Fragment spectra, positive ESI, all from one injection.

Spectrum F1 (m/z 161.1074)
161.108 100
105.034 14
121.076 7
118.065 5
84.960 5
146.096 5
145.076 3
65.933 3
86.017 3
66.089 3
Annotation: Ion formula probably C10H13N2+. A better scan would help confirm this. RT 66 s.

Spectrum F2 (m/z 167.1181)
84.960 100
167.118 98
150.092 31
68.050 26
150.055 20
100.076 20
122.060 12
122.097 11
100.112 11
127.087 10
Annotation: C9H15N2O+; most likely C9H14N2O as [M+H]+. No structure assigned. RT 67 s.
Fragment ions: 167.118 = C9H15N2O+ precursor; 150.092 = C9H12NO+ (NH3 lost); 127.087 = C6H11N2O+ (C3H4 lost); 122.097 = C8H12N+ (CH3NO lost); 122.060 = C7H8NO+ (C2H7N lost); 100.112 = C6H14N+ (C3HNO lost); 100.076 = C5H10NO+ (C4H5N lost); 68.050 = C4H6N+ (C5H9NO lost)
Candidates for C9H14N2O [M+H]+, with the chance of each: 2-amino-1-pyrrolidin-1-ylpent-4-yn-1-one, C#CCC(N)C(=O)N1CCCC1 (0.10); not listed (0.90)

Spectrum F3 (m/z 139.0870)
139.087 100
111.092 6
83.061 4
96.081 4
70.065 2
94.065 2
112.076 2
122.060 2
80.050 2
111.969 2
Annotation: C7H11N2O+; most likely C7H10N2O as [M+H]+. No structure assigned. RT 67 s.
Fragment ions: 139.087 = C7H11N2O+ precursor; 122.060 = C7H8NO+ (NH3 lost); 112.076 = C6H10NO+ (HCN lost); 111.092 = C6H11N2+ (CO lost); 96.081 = C6H10N+ (HNCO lost); 94.065 = C6H8N+ (CH3NO lost); 83.061 = C4H7N2+ (C3H4O lost); 80.050 = C5H6N+ (C2H5NO lost); 70.065 = C4H8N+ (C3H3NO lost)

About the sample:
Organism: Homo sapiens
Acquired on: Q Exactive
Preparation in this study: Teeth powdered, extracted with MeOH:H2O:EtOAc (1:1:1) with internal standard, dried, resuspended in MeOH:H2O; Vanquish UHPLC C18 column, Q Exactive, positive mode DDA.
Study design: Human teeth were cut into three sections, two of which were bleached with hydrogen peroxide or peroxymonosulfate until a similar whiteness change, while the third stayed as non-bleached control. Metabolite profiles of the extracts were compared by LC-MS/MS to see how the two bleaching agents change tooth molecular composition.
Treatment: hydrogen peroxide bleaching
Material: tooth crown (enamel and dentin)
Method: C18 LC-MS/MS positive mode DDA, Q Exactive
Project: phase 3 300 human teeth samples
